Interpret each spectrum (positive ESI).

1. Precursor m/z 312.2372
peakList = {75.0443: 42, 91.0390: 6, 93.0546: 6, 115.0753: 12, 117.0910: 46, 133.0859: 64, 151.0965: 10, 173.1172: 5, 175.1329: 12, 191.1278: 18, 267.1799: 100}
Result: Low-mass fragments fit 93.0546 C3H9O3+, 91.0390 C3H7O3+, 75.0443 C3H7O2+. It comes off at 3.6 min.

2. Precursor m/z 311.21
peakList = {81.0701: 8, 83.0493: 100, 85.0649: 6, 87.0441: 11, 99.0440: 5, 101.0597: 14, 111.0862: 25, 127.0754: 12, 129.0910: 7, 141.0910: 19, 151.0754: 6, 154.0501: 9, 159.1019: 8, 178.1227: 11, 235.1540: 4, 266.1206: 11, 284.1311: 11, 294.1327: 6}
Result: Low-mass fragments fit 87.0441 C4H7O2+, 85.0649 C5H9O+, 83.0493 C5H7O+, 81.0701 C6H9+. It comes off at 3.5 min.

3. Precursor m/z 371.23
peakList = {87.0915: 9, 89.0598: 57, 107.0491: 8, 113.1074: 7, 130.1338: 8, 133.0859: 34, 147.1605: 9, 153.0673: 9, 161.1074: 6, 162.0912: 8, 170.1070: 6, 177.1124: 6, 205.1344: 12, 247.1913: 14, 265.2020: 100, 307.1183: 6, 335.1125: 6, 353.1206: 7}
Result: Low-mass fragments fit 161.1074 C10H13N2+, 147.1605 C6H19N4+, 130.1338 C6H16N3+, 113.1074 C6H13N2+, 89.0598 C4H9O2+, 87.0915 C4H11N2+. Commonly read as 89.0598 (polyethylene glycol unit), though other structures fit. It comes off at 3.7 min.

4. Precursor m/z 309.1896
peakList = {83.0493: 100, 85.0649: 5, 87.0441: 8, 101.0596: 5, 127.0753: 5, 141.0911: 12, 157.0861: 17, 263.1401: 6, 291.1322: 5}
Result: Low-mass fragments fit 87.0441 C4H7O2+, 83.0493 C5H7O+. It comes off at 3.7 min.

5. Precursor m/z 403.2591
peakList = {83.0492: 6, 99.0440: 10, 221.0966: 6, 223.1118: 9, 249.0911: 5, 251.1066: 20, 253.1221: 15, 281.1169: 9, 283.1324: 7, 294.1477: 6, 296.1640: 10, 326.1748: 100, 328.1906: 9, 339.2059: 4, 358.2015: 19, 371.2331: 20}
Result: Unknown. It comes off at 3.6 min.

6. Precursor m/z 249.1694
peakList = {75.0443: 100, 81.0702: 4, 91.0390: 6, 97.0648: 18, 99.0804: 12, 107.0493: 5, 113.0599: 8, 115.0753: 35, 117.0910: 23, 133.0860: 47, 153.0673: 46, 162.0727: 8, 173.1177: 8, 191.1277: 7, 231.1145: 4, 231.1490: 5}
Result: Low-mass fragments fit 173.1177 C9H17O3+, 91.0390 C3H7O3+, 75.0443 C3H7O2+. It comes off at 3.7 min.

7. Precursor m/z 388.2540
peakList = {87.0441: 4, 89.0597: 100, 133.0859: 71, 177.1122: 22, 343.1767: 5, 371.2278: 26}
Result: Low-mass fragments fit 89.0597 C4H9O2+. Commonly read as 89.0597 (polyethylene glycol unit), though other structures fit. It comes off at 3.6 min.

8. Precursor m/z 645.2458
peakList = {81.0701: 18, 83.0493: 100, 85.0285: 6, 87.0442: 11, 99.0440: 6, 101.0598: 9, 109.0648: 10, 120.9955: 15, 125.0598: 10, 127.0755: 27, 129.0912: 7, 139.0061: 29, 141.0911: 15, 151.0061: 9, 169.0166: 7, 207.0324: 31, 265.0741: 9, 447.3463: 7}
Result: Low-mass fragments fit 129.0912 C7H13O2+, 87.0442 C4H7O2+, 85.0285 C4H5O2+, 83.0493 C5H7O+, 81.0701 C6H9+. It comes off at 3.6 min.

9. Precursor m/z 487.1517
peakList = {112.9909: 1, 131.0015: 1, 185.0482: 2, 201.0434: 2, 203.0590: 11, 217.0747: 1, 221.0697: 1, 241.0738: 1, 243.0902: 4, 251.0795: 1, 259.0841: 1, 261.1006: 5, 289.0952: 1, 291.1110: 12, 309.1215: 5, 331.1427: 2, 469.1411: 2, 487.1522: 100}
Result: Not annotated. It comes off at 3.6 min.

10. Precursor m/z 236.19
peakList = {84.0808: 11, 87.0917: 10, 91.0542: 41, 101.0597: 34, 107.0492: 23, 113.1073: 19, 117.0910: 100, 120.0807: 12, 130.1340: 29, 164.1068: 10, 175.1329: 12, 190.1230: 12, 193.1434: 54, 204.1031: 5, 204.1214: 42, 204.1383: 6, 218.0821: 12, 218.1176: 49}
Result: Low-mass fragments fit 130.1340 C6H16N3+, 87.0917 C4H11N2+. It comes off at 3.5 min.

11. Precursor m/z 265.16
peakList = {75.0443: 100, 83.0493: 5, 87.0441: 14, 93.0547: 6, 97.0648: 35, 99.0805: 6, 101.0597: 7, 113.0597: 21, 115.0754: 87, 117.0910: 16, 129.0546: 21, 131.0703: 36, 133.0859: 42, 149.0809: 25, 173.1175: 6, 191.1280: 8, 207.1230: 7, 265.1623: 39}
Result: Low-mass fragments fit 173.1175 C9H17O3+, 93.0547 C3H9O3+, 87.0441 C4H7O2+, 75.0443 C3H7O2+. It comes off at 3.6 min.

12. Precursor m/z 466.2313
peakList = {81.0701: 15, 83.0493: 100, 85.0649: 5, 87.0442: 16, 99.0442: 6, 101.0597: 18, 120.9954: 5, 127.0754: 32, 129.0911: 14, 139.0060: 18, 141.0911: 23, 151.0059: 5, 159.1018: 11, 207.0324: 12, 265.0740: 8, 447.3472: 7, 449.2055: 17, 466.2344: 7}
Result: Low-mass fragments fit 159.1018 C8H15O3+, 87.0442 C4H7O2+, 85.0649 C5H9O+, 83.0493 C5H7O+, 81.0701 C6H9+. It comes off at 3.6 min.

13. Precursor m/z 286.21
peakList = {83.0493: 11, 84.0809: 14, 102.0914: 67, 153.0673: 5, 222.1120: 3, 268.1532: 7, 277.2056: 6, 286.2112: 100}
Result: Low-mass fragments fit 84.0809 C5H10N+, 83.0493 C5H7O+. Commonly read as 84.0809 (lysine or pipecolate immonium), though other structures fit. It comes off at 3.5 min.

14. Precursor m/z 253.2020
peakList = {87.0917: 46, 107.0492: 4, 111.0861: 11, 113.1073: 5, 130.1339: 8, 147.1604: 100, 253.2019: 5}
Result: Low-mass fragments fit 147.1604 C6H19N4+, 130.1339 C6H16N3+, 113.1073 C6H13N2+, 87.0917 C4H11N2+. It comes off at 3.6 min.

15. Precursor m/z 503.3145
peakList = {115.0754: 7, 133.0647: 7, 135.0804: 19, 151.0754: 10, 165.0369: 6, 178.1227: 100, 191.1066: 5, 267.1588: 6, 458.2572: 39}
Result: Unassigned. It comes off at 3.6 min.

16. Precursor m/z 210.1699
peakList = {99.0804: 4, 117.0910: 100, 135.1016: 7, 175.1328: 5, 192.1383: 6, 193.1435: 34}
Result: Low-mass fragments fit 135.1016 C6H15O3+. It comes off at 3.6 min.

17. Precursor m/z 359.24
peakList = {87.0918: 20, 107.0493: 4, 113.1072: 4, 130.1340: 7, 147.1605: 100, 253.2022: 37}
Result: Low-mass fragments fit 147.1605 C6H19N4+, 130.1340 C6H16N3+, 87.0918 C4H11N2+. It comes off at 3.6 min.

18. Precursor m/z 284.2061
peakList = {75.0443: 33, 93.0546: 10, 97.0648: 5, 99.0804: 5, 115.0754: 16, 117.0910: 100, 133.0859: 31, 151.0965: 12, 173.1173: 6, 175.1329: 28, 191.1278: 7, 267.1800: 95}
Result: Low-mass fragments fit 93.0546 C3H9O3+, 75.0443 C3H7O2+. It comes off at 3.7 min.

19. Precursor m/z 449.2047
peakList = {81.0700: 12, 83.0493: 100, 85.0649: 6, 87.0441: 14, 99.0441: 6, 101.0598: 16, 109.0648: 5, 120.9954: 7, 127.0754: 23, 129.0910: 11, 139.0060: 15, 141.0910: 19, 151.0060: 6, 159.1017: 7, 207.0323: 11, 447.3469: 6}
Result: Low-mass fragments fit 87.0441 C4H7O2+, 83.0493 C5H7O+, 81.0700 C6H9+. It comes off at 3.6 min.

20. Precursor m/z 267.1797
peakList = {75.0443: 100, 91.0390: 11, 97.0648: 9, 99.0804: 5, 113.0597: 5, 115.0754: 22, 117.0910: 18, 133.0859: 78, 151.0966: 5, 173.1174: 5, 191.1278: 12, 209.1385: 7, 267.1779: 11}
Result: Low-mass fragments fit 91.0390 C3H7O3+, 75.0443 C3H7O2+. It comes off at 3.5 min.

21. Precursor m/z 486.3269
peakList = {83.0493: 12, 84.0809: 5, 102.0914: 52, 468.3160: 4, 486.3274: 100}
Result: Low-mass fragments fit 84.0809 C5H10N+, 83.0493 C5H7O+. It comes off at 3.5 min.

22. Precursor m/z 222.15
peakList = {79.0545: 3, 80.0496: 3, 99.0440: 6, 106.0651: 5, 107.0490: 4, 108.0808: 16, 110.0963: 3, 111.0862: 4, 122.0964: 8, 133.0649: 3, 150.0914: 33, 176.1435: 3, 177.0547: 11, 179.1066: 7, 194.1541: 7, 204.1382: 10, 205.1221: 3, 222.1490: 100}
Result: Low-mass fragments fit 122.0964 C8H12N+, 110.0963 C7H12N+, 108.0808 C7H10N+, 106.0651 C7H8N+, 80.0496 C5H6N+, 79.0545 C6H7+. It comes off at 3.6 min.

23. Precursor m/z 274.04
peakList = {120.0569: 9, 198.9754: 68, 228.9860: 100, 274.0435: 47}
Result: Reads as inorganic or metal-containing ion. Confidence 0.80. It comes off at 3.6 min.

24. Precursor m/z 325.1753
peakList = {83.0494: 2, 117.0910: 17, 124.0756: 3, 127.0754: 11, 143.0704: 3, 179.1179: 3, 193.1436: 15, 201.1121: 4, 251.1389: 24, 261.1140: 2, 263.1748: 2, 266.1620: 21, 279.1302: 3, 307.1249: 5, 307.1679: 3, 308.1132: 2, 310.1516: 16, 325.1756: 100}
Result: Low-mass fragments fit 143.0704 C7H11O3+, 83.0494 C5H7O+. It comes off at 3.6 min.

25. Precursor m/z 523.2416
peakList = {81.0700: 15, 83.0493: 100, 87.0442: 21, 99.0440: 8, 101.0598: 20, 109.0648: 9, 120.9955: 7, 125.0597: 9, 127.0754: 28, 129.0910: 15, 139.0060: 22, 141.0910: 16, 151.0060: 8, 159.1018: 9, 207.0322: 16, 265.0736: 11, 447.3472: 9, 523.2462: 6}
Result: Low-mass fragments fit 159.1018 C8H15O3+, 87.0442 C4H7O2+, 83.0493 C5H7O+, 81.0700 C6H9+. It comes off at 3.7 min.

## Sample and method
Source given for the study: environmental samples
Mass spectrometer: Q Exactive
Study design: Coral reef dissolved organic matter was extracted from incubation experiments in Hawaii and analysed by untargeted LC-MS/MS. The design likely compares incubations with different benthic organisms and water sources.
Preparation in this study: Dissolved organic matter extracted by solid phase extraction (PPL); untargeted LC-MS/MS on a Q Exactive.
Material: coral reef dissolved organic matter (PPL extract)
Setting: coral reef incubation experiment
Extract: solid phase extraction PPL
Project: Coral reef DOM - REACTOME Hawaii 2017
Keywords: Coral, Incubation, Marine DOM
